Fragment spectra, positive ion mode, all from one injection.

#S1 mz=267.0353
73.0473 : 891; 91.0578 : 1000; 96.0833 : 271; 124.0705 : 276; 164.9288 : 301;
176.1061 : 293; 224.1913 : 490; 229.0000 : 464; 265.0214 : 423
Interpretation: Reads as siloxane background ion. This scan alone may not settle the call. (p = 0.93). RT 73 s.

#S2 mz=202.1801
62.0607 : 356 = C2H8NO+; 72.9365 : 54; 85.0652 : 98 = C5H9O+; 102.0917 : 807 = C5H12NO+; 151.8365 : 77;
202.1802 : 1000 = C11H24NO2+ (precursor)
Interpretation: [M+H]+ of C11H23NO2, probably 4-Hydroxy-1-(2-hydroxyethyl)-2,2,6,6-tetramethylpiperidine, CC1(C)CC(O)CC(C)(C)N1CCO. Class: Piperidines. (p = 0.78). RT 73 s.
Ranked candidates for C11H23NO2 [M+H]+: 4-Hydroxy-1-(2-hydroxyethyl)-2,2,6,6-tetramethylpiperidine, CC1(C)CC(O)CC(C)(C)N1CCO: 0.78; 1-(2-hydroxyethyl)-2,2,5,6-tetramethylpiperidin-4-ol, CC1C(O)CC(C)(C)N(CCO)C1C: 0.04; 1-(2-hydroxyethyl)-2,2,5,5-tetramethylpiperidin-4-ol, CC1(C)CN(CCO)C(C)(C)CC1O: 0.04; none of these: 0.14

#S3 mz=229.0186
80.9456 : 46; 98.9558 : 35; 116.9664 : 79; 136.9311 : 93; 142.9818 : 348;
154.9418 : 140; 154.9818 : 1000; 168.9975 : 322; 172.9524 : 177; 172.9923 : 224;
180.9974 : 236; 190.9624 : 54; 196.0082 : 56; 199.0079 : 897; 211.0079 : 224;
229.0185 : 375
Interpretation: Precursor loses H2O to 211.0079, CH2O to 199.0079, C2H4O2 to 168.9975. RT 74 s.

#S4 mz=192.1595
59.0496 : 130 = C3H7O+; 61.8847 : 40; 72.9378 : 75; 90.9481 : 74; 98.0967 : 530 = C6H12N+ loss of C3H10O3;
114.0922 : 52 = C6H12NO+ loss of C3H10O2; 116.1070 : 146 = C6H14NO+ loss of C3H8O2; 116.9635 : 105; 133.9659 : 50; 146.9749 : 51;
148.9897 : 73; 151.9761 : 130; 156.1382 : 251 = C9H18NO+ loss of 2 H2O; 163.9874 : 122; 164.9844 : 458;
174.1487 : 903 = C9H20NO2+ loss of H2O; 192.1593 : 1000 = C9H22NO3+ (precursor)
Interpretation: [M+H]+ of C9H21NO3, probably Triisopropanolamine, CC(O)CN(CC(C)O)CC(C)O. Class: Organonitrogen compounds. (p = 0.71). RT 74 s.
Ranked candidates for C9H21NO3 [M+H]+: Triisopropanolamine, CC(O)CN(CC(C)O)CC(C)O: 0.71; 1-[2-hydroxypropan-2-yl(1-hydroxypropyl)amino]propan-1-ol, CCC(O)N(C(O)CC)C(C)(C)O: 0.05; none of these: 0.24

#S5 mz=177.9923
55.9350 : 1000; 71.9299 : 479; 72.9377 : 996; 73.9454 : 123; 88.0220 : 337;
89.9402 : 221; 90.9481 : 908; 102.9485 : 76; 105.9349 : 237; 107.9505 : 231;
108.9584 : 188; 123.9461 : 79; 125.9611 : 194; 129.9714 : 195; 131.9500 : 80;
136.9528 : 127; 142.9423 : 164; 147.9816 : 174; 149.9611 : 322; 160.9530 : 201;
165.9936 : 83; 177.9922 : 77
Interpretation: Reads as inorganic or metal-containing ion. (p = 0.80). RT 74 s.

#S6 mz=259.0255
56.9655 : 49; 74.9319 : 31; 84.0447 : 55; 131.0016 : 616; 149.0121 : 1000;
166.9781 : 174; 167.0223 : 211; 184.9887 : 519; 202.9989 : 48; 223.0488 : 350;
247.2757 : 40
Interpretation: Reads as metal adduct ion. (p = 0.63). RT 75 s.

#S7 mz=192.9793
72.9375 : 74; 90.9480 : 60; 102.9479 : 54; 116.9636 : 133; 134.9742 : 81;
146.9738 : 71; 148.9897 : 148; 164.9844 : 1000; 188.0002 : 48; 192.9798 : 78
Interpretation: Reads as inorganic or metal-containing ion. (p = 0.80). RT 76 s.

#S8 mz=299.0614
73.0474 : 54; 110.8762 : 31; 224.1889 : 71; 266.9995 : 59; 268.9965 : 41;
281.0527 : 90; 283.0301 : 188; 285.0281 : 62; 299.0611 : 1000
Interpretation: Reads as metal adduct ion. (p = 0.52). RT 76 s.

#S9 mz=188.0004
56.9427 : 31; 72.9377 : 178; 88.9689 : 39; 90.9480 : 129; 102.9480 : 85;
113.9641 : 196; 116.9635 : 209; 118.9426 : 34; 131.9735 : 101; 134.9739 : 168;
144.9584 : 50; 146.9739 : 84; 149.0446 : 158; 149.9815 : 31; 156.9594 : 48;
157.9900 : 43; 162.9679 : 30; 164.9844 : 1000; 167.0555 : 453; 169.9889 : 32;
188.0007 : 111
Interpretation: Reads as inorganic or metal-containing ion. (p = 0.80). RT 78 s.

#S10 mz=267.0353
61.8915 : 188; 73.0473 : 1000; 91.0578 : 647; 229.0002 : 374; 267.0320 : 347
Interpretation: Reads as siloxane background ion. This scan alone may not settle the call. (p = 0.93). RT 79 s.

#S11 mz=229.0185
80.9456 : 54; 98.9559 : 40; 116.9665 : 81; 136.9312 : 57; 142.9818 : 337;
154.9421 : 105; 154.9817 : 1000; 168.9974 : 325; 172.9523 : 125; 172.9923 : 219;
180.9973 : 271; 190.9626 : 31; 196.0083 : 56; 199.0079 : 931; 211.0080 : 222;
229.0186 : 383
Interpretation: Precursor loses H2O to 211.0080, CH2O to 199.0079, C2H4O2 to 168.9974. RT 79 s.

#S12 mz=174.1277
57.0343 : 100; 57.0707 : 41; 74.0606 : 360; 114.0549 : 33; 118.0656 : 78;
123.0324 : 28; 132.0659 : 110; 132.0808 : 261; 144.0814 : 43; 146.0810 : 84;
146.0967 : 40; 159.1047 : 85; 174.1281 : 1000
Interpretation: Likely formula C12H15N ([M+H]+, ion C12H16N+). RT 80 s.

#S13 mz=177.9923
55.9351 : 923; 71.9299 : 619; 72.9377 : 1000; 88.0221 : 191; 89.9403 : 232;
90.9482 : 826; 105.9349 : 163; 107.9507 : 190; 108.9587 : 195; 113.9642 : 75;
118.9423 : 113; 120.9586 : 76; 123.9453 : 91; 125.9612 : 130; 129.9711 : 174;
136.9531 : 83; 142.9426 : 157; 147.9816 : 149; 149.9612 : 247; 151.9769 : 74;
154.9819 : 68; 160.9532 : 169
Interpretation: Reads as inorganic or metal-containing ion. (p = 0.80). RT 80 s.

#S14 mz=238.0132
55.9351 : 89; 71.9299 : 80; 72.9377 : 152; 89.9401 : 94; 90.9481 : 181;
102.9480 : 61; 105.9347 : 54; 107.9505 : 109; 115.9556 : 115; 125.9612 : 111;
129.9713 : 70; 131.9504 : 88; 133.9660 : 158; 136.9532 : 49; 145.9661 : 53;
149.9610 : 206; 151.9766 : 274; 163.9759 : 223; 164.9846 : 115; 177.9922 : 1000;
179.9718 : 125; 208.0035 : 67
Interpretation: Reads as inorganic or metal-containing ion. (p = 0.80). RT 81 s.

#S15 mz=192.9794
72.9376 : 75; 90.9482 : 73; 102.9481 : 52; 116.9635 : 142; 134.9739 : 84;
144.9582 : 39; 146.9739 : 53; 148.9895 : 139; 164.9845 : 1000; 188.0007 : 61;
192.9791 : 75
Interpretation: Reads as inorganic or metal-containing ion. (p = 0.80). RT 81 s.

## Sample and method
MS platform: Q Exactive HF
Preparation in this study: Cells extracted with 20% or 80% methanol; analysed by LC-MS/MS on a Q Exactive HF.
This injection: run type: medium control; extract: 80% methanol; medium: LB
Project: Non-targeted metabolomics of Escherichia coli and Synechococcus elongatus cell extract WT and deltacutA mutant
